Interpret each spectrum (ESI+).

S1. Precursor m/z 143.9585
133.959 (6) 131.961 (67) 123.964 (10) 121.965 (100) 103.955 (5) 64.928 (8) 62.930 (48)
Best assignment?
Reads as inorganic or metal-containing ion. Estimated probability 0.80. RT 11.6 min.

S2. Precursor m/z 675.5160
675.516 (100) [precursor] 673.495 (7) 587.457 (6) [C35H64NaO5+ (loss of C4H8O2)] 447.305 (8) [C25H44NaO5+] 355.285 (4) [C21H39O4+] 321.238 (11) [C18H34NaO3+] 293.206 (4) [C16H30NaO3+] 158.964 (4)
Which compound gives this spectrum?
Tentative composition C39H72NaO7+. Class: Glycerolipids. Estimated probability 0.66. RT 11.6 min.

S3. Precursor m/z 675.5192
675.518 (100) [precursor] 673.499 (7) 587.466 (9) 559.432 (3) [C33H60NaO5+] 549.449 (4) 447.305 (6) [C25H44NaO5+] 419.279 (5) [C23H40NaO5+] 383.316 (4) [C23H43O4+] 355.286 (5) [C21H39O4+] 323.250 (5) 322.243 (4) 321.240 (17) 293.209 (7)
What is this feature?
Tentative composition C39H72NaO7+. RT 11.6 min.

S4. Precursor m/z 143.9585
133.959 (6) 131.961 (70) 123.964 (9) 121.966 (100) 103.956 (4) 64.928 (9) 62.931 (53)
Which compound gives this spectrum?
Reads as inorganic or metal-containing ion. Estimated probability 0.80. RT 11.6 min.

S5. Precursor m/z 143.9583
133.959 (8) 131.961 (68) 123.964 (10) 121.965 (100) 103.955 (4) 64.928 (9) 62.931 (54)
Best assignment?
Reads as inorganic or metal-containing ion. Estimated probability 0.80. RT 11.7 min.

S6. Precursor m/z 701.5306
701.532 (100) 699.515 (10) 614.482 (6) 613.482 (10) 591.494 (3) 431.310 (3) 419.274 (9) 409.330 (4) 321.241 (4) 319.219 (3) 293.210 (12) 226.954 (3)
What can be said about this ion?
Tentative composition C41H74NaO7+. RT 11.7 min.

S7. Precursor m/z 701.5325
701.532 (100) [precursor] 613.480 (10) 578.446 (11) 577.446 (32) 445.299 (5) 421.289 (6) [C23H42NaO5+] 420.280 (3) 409.333 (6) [C25H45O4+] 322.243 (4) 321.240 (4) 319.221 (8) [C18H32NaO3+] 295.223 (6) 293.207 (8)
Which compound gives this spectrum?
Tentative composition C41H74NaO7+. RT 11.7 min.

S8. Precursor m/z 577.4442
577.444 (100) [precursor] 575.412 (3) 461.363 (10) [C27H50NaO4+] 440.381 (5) 439.378 (17) 412.350 (4) 411.347 (11) 383.313 (5) 355.287 (4) 349.233 (5) [C19H34NaO4+] 328.253 (3) 327.254 (8) [C19H35O4+] 321.200 (3) [C17H30NaO4+] 299.222 (11) [C17H31O4+] 211.203 (3) [C14H27O+] 155.141 (3) [C10H19O+] 127.111 (3) [C8H15O+] 99.079 (3) [C6H11O+]
Annotation?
Tentative composition C33H62NaO6+. RT 11.7 min.

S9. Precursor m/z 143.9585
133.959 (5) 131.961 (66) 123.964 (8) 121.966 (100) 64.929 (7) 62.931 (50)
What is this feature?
Reads as inorganic or metal-containing ion. Estimated probability 0.80. RT 11.7 min.

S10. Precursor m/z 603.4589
603.458 (100) [precursor] 488.378 (8) 487.372 (11) [C29H52NaO4+] 466.393 (8) 465.392 (17) 460.341 (6) 437.357 (9) 321.202 (18) 299.223 (16) [C17H31O4+] 127.112 (8) [C8H15O+]
Which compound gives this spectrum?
Tentative composition C35H64NaO6+. RT 11.8 min.

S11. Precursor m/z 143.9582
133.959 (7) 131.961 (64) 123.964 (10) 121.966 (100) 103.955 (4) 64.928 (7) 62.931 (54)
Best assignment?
Reads as inorganic or metal-containing ion. Estimated probability 0.80. RT 11.8 min.

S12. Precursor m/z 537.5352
537.536 (3) [precursor] 300.310 (5) 299.305 (23) [C18H39N2O+] 283.281 (21) 282.279 (100) [C18H36NO+] 281.295 (15) [C18H37N2+]
Identity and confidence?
[M+H]+ of C34H68N2O2; a weak lead is N-[2-(hexadecanoylamino)ethyl]hexadecanamide, CCCCCCCCCCCCCCCC(=O)NCCNC(=O)CCCCCCCCCCCCCCC or something close to it. Class: Fatty Acyls. Estimated probability 0.68. RT 12.0 min.
Possible structures for C34H68N2O2 [M+H]+ (probability): N-[2-(hexadecanoylamino)ethyl]hexadecanamide, CCCCCCCCCCCCCCCC(=O)NCCNC(=O)CCCCCCCCCCCCCCC 0.68; something else 0.32

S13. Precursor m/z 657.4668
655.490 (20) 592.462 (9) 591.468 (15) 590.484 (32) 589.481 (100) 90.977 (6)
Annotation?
Tentative formulas, best first: C38H66NaO7+ (score 0.10, explains 85%). RT 12.0 min.

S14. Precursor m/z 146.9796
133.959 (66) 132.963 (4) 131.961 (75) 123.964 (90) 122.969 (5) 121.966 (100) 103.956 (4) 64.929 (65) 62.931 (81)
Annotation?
Reads as inorganic or metal-containing ion. Estimated probability 0.80. RT 12.1 min.

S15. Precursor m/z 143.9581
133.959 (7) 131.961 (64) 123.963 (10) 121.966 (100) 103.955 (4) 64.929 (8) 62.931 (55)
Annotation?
Reads as inorganic or metal-containing ion. Estimated probability 0.80. RT 12.1 min.

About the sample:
Source given for the study: food metagenome
MS platform: maXis
Method: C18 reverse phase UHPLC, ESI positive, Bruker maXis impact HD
Extract: ethanol-water (19:1)
Material: White_potato_from_fresh_mashed_made_with_milk
Food category: food_source_complex
Setting: solid material, frozen
Study: GFOP - Food - Beverage - Data set 1
